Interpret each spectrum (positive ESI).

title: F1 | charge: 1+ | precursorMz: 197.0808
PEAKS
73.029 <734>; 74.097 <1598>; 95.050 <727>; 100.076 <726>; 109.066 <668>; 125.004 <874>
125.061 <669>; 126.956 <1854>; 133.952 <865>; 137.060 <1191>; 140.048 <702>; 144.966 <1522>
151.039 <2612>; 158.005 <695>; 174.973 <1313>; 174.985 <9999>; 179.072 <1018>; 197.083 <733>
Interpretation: Likely formula C10H12O4 ([M+H]+, ion C10H13O4+). Much of the strong signal is not assigned to this ion. Retention time: 0.1 min.

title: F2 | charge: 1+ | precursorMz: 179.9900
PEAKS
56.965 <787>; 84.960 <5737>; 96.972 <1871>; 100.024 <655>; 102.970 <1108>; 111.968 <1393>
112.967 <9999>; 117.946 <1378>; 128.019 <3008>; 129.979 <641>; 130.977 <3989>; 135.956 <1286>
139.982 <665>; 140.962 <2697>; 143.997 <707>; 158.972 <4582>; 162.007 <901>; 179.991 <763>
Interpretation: Likely inorganic or metal-containing ion. Retention time: 0.2 min.

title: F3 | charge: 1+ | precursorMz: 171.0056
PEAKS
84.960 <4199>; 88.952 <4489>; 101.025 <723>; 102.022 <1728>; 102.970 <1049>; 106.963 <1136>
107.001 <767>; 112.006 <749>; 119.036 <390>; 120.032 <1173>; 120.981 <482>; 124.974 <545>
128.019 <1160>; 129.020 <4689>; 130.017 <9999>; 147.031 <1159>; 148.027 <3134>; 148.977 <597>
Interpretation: Likely calcium adduct ion: CaC2H8N2O3Na+. Retention time: 0.2 min.

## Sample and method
Source: Homo sapiens
MS platform: Q Exactive
Preparation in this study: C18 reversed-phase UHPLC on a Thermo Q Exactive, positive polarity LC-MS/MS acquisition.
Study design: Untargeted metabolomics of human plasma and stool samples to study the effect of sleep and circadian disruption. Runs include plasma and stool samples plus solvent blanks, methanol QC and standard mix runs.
Material: feces
Method: C18 RP-UHPLC, positive mode, Q Exactive
Data set: ONR HumanStudy
